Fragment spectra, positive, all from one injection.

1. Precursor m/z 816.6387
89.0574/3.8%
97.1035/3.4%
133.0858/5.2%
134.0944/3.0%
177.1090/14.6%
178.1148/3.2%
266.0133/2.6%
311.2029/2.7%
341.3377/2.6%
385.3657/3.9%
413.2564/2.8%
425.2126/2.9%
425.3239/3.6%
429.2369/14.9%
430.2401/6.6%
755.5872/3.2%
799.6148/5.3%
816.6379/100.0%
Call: Ion formula probably C42H90NO13+. It comes off at 8.4 min.

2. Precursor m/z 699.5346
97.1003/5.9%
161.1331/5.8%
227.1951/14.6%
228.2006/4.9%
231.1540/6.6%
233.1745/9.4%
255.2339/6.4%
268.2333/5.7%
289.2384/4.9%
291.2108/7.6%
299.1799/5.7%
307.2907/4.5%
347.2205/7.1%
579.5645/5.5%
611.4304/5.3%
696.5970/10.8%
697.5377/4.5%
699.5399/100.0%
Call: By mass alone: 161.1331 C12H17+, 97.1003 C7H13+. It comes off at 9.5 min.

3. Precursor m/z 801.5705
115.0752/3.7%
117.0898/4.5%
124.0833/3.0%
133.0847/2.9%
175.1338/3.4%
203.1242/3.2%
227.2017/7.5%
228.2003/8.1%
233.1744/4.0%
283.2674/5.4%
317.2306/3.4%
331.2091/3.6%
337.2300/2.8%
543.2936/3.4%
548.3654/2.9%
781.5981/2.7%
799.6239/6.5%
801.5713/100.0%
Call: Ion formula probably C42H82NaO12+. A better scan would help confirm this. It comes off at 9.0 min.

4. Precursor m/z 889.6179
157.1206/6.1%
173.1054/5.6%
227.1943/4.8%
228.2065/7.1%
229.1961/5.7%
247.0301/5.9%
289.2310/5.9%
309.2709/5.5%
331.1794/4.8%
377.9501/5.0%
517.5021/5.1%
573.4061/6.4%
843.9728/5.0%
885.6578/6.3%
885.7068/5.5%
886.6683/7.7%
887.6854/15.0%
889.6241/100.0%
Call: The ion is C46H90NaO14+. This ion alone may not settle the call. It comes off at 9.0 min.

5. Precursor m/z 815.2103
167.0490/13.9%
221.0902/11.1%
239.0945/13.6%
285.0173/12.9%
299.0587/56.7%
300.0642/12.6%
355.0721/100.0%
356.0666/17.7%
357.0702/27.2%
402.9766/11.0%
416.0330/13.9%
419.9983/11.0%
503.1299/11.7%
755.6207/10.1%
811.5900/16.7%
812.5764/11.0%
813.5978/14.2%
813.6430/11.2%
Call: Reads as siloxane background ion. A better scan would help confirm this. It comes off at 9.6 min.

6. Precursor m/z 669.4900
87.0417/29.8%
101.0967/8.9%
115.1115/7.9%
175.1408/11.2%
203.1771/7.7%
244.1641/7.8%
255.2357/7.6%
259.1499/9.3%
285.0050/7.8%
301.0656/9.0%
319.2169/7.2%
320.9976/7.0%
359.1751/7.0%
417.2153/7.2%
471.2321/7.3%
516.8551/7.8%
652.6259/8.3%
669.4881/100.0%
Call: By mass alone: 101.0967 C6H13O+. It comes off at 9.2 min.

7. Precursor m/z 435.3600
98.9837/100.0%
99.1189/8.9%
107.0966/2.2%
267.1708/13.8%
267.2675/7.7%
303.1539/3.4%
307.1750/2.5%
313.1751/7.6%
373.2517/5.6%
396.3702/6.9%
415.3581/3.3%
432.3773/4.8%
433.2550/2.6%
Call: [M+H]+ of C24H51O4P; a weak lead is Tris(2-ethylhexyl)phosphate, CCCCC(CC)COP(=O)(OCC(CC)CCCC)OCC(CC)CCCC or something close to it. Class: Organic phosphoric acids and derivatives. It comes off at 8.6 min.
Possible structures for C24H51O4P [M+H]+ (probability): Tris(2-ethylhexyl)phosphate, CCCCC(CC)COP(=O)(OCC(CC)CCCC)OCC(CC)CCCC 0.43; didodecyl hydrogen phosphate, CCCCCCCCCCCCOP(=O)(O)OCCCCCCCCCCCC 0.08; trioctyl phosphate, CCCCCCCCOP(=O)(OCCCCCCCC)OCCCCCCCC 0.04; none of these 0.45
Peak formulas, by exact mass: 267.2675 = C18H35O+ (loss of C6H17O3P); 267.1708 = C12H28O4P+ (loss of C12H24); 98.9837 = H4O4P+

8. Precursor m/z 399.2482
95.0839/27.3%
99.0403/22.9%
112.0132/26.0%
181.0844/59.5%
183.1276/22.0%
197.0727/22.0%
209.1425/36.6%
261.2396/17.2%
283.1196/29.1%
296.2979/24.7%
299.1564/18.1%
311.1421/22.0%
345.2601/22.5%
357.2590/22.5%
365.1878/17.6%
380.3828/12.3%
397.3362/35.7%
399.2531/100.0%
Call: Ion formula probably C18H40O7P+. A better scan would help confirm this. Much of the strong signal is not assigned to this ion. It comes off at 9.8 min.

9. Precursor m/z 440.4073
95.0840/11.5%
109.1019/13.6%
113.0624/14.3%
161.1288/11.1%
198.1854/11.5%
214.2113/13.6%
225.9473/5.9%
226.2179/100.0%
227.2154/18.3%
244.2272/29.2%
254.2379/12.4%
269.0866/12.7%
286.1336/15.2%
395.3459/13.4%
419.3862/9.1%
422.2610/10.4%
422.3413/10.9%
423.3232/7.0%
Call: Likely formula C27H53NO3 ([M+H]+, ion C27H54NO3+). It comes off at 8.9 min.
Peak formulas, by exact mass: 244.2272 = C14H30NO2+ (loss of C13H24O); 226.2179 = C14H28NO+; 198.1854 = C12H24NO+; 109.1019 = C8H13+

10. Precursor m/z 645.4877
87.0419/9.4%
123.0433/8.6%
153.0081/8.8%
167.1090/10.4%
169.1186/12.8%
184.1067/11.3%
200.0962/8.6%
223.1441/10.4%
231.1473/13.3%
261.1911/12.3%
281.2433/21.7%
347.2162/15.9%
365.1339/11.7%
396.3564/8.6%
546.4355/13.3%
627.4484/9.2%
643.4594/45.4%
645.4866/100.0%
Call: Ion formula probably C34H70NaO9+. This ion alone may not settle the call. It comes off at 8.6 min.

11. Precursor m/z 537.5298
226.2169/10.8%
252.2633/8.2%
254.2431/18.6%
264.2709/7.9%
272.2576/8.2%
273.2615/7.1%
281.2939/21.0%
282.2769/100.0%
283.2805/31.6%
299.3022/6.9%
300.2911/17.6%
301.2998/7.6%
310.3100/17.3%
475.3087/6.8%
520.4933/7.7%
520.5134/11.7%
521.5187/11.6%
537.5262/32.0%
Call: Ion formula probably C34H69N2O2+. A better scan would help confirm this. It comes off at 9.8 min.
Possible structures for C34H68N2O2 [M+H]+ (probability): N-[2-(hexadecanoylamino)ethyl]hexadecanamide, CCCCCCCCCCCCCCCC(=O)NCCNC(=O)CCCCCCCCCCCCCCC 0.13; 18-(hexadecanoylamino)octadecanamide, CCCCCCCCCCCCCCCC(=O)NCCCCCCCCCCCCCCCCCC(N)=O 0.05; 2-hexyl-N-[2-(2-hexyldecanoylamino)ethyl]decanamide, CCCCCCCCC(CCCCCC)C(=O)NCCNC(=O)C(CCCCCC)CCCCCCCC 0.03; none of these 0.79
Peak formulas, by exact mass: 310.3100 = C20H40NO+; 300.2911 = C18H38NO2+; 282.2769 = C18H36NO+; 281.2939 = C18H37N2+; 272.2576 = C16H34NO2+; 226.2169 = C14H28NO+

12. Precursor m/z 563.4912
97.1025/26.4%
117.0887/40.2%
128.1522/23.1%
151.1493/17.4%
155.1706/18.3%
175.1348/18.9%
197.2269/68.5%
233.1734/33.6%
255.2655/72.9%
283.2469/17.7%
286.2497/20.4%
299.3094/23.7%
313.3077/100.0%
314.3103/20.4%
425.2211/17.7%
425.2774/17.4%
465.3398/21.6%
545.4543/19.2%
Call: Ion formula probably C32H67O7+. A better scan would help confirm this. Much of the strong signal is not assigned to this ion. It comes off at 9.0 min.

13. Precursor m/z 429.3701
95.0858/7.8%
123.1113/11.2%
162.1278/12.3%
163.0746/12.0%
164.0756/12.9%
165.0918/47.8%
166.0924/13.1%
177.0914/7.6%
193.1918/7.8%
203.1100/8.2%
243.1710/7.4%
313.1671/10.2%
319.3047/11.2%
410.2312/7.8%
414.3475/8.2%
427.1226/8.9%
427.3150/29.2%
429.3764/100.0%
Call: By mass alone: 162.1278 C11H16N+, 95.0858 C7H11+. It comes off at 9.8 min.

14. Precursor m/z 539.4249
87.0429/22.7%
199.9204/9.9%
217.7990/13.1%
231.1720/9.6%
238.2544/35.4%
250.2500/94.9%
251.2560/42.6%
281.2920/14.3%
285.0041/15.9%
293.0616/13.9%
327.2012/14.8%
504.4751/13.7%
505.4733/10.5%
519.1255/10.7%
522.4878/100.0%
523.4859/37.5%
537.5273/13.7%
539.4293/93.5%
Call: By mass alone: 87.0429 C4H7O2+. It comes off at 9.3 min.

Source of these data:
Species: Homo sapiens
MS platform: maXis
Preparation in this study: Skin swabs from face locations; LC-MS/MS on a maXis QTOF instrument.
Sample metadata: time: day 1, 4 hours after first use; treatment: Colgate facial cleanser; material: facial skin swab
Title: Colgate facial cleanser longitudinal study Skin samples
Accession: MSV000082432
